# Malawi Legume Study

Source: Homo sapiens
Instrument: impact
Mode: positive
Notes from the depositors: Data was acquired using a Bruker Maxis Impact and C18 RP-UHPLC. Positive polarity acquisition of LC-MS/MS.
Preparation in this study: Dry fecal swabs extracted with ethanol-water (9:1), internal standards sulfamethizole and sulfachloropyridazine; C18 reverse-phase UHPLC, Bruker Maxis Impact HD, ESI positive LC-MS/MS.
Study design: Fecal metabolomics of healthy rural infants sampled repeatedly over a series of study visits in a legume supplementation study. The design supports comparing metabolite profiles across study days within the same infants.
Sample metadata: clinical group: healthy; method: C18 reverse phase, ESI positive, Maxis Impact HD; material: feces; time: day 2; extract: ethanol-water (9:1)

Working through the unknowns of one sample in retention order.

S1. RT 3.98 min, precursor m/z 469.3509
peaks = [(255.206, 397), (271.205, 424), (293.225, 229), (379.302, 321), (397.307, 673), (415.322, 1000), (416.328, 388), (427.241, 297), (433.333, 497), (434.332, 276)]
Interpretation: Ion formula probably C27H49O6+. Much of the strong signal is not assigned to this ion.

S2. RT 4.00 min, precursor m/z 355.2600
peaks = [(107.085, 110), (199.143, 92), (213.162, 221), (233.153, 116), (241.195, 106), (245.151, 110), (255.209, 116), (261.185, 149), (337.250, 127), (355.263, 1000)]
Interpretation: Losses from the precursor: H2O to 337.250. Tentative formulas, best first: C19H35N2O4+ (score 0.81, explains 59%). The first would be C19H34N2O4 as [M+H]+. Assuming C19H35N2O4+: fragments: 337.250 C19H33N2O3+, 261.185 C17H25O2+, 255.209 C14H27N2O2+, 245.151 C11H21N2O4+, 241.195 C18H25+, 213.162 C11H21N2O2+, 199.143 C10H19N2O2+, 107.085 C8H11+. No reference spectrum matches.

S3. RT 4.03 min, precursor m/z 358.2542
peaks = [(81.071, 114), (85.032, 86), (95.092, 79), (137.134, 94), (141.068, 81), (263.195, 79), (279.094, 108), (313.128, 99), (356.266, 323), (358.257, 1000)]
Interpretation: Small ions: 137.134 C10H17+, 81.071 C6H9+. Formula: undetermined. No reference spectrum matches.

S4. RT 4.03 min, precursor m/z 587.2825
peaks = [(253.137, 90), (343.100, 133), (343.165, 1000, "C19H23N2O4+"), (344.170, 290), (404.190, 172), (421.191, 100, "C28H25N2O2+"), (464.220, 339), (465.234, 184), (585.271, 114), (587.286, 464, "C33H39N4O6+ precursor")]
Interpretation: Ion C33H39N4O6+, likely [M+H]+ of C33H38N4O6; structure open. Likely class: Tetrapyrroles and derivatives. This scan alone may not settle the call.
Ranked candidates for C33H38N4O6 [M+H]+: 38% C=CC1=C(C)C(Cc2[nH]c(C=c3[nH]c(=CC4=NC(=O)C(C)C4=CC)c(C)c3CCC(=O)O)c(CCC(=O)O)c2C)NC1=O | 62% not listed

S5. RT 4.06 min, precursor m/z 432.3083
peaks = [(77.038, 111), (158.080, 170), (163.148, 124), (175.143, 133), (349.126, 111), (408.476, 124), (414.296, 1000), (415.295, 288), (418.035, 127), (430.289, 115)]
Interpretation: Composition C26H42NO4+; not identified further. This scan alone may not settle the call.

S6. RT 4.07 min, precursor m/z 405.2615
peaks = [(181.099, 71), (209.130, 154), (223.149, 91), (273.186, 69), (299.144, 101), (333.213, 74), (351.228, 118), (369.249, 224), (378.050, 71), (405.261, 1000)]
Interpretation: Ion formula probably C24H37O5+. This scan alone may not settle the call.

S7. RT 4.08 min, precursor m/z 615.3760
peaks = [(245.934, 262), (246.920, 221), (247.928, 232), (385.308, 1000, "C26H41O2+"), (386.316, 200), (403.320, 206, "C26H43O3+"), (404.327, 191), (561.343, 182, "C32H49O8+"), (571.260, 229), (579.353, 229, "C32H51O9+")]
Interpretation: Ion formula probably C32H55O11+. Likely class: Steroids and steroid derivatives.

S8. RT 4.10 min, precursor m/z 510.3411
peaks = [(120.065, 468, "C4H10NO3+"), (187.149, 170, "C14H19+"), (213.163, 195, "C16H21+"), (319.237, 198), (337.250, 1000), (456.313, 969, "C28H42NO4+"), (457.318, 604, "C25H45O7+"), (474.321, 523, "C28H44NO5+"), (475.322, 192), (510.337, 415, "C28H48NO7+ precursor")]
Interpretation: Composition C28H48NO7+; not identified further. Likely class: Steroids and steroid derivatives.
Ranked candidates for C28H47NO7 [M+H]+: 9% CC(CCC(=O)NC(CCO)C(=O)O)C1CCC2C3C(O)CC4CC(O)CCC4(C)C3CC(O)C12C (in silico) | 4% Thr-CA, CC(O)C(NC(=O)CCC(C)C1CCC2C3C(O)CC4CC(O)CCC4(C)C3CC(O)C12C)C(=O)O | 3% COC(=O)C(CO)NC(=O)CCC(C)C1CCC2C3C(O)CC4CC(O)CCC4(C)C3CC(O)C12C (in silico) | 84% not listed

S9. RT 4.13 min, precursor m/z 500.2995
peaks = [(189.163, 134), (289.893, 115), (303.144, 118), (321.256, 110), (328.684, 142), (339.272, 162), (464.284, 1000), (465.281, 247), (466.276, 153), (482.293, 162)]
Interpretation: Ion formula probably C29H42NO6+. This scan alone may not settle the call.

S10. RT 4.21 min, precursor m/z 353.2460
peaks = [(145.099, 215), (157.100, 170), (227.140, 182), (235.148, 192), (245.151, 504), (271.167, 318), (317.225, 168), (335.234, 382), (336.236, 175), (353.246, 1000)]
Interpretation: Composition C24H33O2+; not identified further. This scan alone may not settle the call.

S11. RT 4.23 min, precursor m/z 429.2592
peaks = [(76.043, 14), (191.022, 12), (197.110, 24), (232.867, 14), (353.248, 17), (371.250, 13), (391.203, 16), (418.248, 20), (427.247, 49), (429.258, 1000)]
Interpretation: Ion formula probably C24H38NaO5+. This scan alone may not settle the call.

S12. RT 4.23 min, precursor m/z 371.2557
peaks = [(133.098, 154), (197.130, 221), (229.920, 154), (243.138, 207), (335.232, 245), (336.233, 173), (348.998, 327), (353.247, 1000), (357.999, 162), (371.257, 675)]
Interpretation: Composition C24H35O3+; not identified further. This scan alone may not settle the call. Much of the strong signal is not assigned to this ion.

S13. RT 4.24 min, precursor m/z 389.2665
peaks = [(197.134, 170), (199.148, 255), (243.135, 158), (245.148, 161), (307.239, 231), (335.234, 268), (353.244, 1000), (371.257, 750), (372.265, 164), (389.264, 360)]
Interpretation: Ion formula probably C24H37O4+.

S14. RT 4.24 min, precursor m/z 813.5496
peaks = [(307.233, 95), (335.225, 91), (353.248, 283, "C24H33O2+"), (354.252, 240), (371.257, 291, "C24H35O3+"), (389.271, 332, "C24H37O4+"), (390.268, 124), (407.278, 1000, "C24H39O5+"), (408.281, 286), (409.284, 97)]
Interpretation: Ion formula probably C48H77O10+.

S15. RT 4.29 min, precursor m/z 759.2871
peaks = [(269.127, 114, "C16H17N2O2+"), (279.113, 135, "C17H15N2O2+"), (297.122, 586, "C17H17N2O3+"), (298.131, 99), (583.206, 155), (583.254, 1000), (584.258, 391), (585.276, 159), (666.183, 106), (759.287, 691, "C39H43N4O12+ precursor")]
Interpretation: Ion C39H43N4O12+, likely [M+H]+ of C39H42N4O12; structure open. Likely class: Tetrapyrroles and derivatives. This scan alone may not settle the call.
